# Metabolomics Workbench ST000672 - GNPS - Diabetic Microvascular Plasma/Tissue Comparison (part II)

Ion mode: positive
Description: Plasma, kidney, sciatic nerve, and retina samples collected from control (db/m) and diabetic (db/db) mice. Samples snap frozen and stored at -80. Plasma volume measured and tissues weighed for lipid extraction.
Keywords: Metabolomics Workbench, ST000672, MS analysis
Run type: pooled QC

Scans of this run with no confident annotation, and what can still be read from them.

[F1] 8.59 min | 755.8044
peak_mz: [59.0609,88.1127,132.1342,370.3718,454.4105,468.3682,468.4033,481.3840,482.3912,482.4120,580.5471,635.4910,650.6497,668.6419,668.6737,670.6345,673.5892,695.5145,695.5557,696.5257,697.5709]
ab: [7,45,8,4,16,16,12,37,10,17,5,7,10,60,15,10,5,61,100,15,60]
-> Small ions: 88.1127 C5H14N+, 59.0609 C2H7N2+. Formula: undetermined. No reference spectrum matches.

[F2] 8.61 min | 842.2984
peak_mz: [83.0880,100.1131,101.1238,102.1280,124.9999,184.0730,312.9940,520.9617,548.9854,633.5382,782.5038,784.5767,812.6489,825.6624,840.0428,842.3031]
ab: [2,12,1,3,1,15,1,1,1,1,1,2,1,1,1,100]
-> Small ions: 102.1280 C6H16N+, 100.1131 C6H14N+. Formula: undetermined. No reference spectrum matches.

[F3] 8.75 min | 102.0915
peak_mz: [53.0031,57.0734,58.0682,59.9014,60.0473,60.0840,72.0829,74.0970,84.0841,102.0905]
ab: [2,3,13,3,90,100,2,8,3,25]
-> Tentative composition C5H12NO+.

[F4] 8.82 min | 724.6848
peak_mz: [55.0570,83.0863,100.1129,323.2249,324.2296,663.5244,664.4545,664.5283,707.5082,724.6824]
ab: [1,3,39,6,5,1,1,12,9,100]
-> Small ions: 100.1129 C6H14N+, 83.0863 C6H11+. Formula: undetermined. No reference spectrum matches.

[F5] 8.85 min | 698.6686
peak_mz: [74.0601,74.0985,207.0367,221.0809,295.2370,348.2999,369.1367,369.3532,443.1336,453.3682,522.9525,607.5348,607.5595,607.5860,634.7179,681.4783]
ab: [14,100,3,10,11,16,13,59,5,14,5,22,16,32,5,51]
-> Tentative composition C43H88NO5+. A better scan would help confirm this.

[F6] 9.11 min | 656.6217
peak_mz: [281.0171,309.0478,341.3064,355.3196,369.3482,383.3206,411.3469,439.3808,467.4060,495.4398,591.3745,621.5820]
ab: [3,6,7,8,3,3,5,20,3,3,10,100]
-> Ranked ion formulas (unconfirmed): C40H82NO5+ (30% of fragment height). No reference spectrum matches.

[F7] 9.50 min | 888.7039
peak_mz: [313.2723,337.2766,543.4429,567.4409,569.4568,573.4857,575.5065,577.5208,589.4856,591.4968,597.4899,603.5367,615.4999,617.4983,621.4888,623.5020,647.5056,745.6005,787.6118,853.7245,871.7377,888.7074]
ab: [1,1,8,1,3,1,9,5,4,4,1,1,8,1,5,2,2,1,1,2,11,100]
annotation: [null,"C21H37O3+","C35H59O4+","C37H59O4+","C37H61O4+",null,"C37H67O4+","C37H69O4+","C37H65O5+",null,"C39H65O4+","C39H71O4+","C39H67O5+","C42H65O3+","C41H65O4+",null,"C43H67O4+",null,"C51H81NO5+•",null,null,"C57H94NO6+ precursor"]
-> The ion is C57H94NO6+. Class: Glycerolipids. (p = 0.98)

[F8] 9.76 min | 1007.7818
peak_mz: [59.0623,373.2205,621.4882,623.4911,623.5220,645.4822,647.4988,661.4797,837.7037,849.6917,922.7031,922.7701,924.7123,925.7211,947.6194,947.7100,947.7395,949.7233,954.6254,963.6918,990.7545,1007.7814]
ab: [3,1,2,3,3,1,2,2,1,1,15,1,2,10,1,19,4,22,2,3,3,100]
annotation: [null,"C26H29O2+",null,"C40H65NO4+•",null,"C45H61N2O+",null,"C45H61N2O2+","C54H93O6+",null,null,"C62H100NO4+ (C3H3NO2 lost)","C60H94NO6+ (C5H9N lost)","C63H93N2O3+ (C2H10O3 lost)",null,"C62H93NO6+•","C63H97NO5+•","C62H95NO6+•",null,null,"C65H100NO6+ (NH3 lost)","C65H103N2O6+ precursor"]
-> Tentative composition C65H103N2O6+. This ion alone may not settle the call. (p = 0.50)

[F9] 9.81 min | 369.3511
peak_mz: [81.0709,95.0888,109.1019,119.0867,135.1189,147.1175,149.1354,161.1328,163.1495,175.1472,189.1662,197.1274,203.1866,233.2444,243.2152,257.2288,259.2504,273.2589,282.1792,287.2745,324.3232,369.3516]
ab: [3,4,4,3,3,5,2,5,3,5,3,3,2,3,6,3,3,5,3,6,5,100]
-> The ion is C27H45+.

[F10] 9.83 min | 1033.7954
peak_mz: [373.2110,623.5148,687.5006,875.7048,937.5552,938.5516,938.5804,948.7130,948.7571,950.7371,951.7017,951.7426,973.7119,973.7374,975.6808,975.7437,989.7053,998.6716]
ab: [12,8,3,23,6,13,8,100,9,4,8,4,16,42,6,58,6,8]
annotation: [null,null,null,null,null,null,null,"C62H94NO6+ (C5H11N lost)",null,null,null,null,null,null,null,"C65H99O6+ (C2H6N2 lost)",null,null]
-> Tentative composition C67H105N2O6+. This ion alone may not settle the call. (p = 0.79)

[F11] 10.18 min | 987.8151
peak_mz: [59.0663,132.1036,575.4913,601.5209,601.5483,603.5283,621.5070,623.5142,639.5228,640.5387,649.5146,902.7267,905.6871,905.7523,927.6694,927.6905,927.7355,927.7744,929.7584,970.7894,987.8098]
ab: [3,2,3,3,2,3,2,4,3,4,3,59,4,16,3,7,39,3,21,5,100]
annotation: [null,null,null,null,"C42H69N2+","C41H67N2O+",null,null,null,null,"C38H69N2O6+","C58H96NO6+ (C5H11N lost)",null,"C61H97N2O3+ (C2H10O3 lost)",null,null,"C60H97NO6+•",null,"C61H101O6+ (C2H6N2 lost)","C63H104NO6+ (NH3 lost)","C63H107N2O6+ precursor"]
-> Tentative composition C63H107N2O6+. This ion alone may not settle the call. (p = 0.55)

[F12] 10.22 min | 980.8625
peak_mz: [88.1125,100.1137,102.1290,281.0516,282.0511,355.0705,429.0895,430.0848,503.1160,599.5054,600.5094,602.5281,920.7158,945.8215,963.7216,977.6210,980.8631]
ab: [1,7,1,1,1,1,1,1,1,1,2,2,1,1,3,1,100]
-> Small ions: 102.1290 C6H16N+, 100.1137 C6H14N+, 88.1125 C5H14N+. Formula: undetermined. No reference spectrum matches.

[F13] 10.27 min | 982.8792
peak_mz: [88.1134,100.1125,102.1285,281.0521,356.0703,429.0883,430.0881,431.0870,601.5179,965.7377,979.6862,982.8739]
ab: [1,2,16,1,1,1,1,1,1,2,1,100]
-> Small ions: 102.1285 C6H16N+, 100.1125 C6H14N+. Formula: undetermined. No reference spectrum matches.

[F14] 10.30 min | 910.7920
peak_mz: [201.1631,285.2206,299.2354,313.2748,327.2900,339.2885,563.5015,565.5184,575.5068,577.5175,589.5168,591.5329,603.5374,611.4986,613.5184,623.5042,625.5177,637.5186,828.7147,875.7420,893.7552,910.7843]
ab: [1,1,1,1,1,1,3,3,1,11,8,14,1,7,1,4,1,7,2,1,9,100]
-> Tentative composition C58H104NO6+. A better scan would help confirm this.

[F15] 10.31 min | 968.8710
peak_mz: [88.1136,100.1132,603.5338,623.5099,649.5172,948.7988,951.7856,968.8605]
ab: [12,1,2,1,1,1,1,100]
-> Small ions: 100.1132 C6H14N+, 88.1136 C5H14N+. Formula: undetermined. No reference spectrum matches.
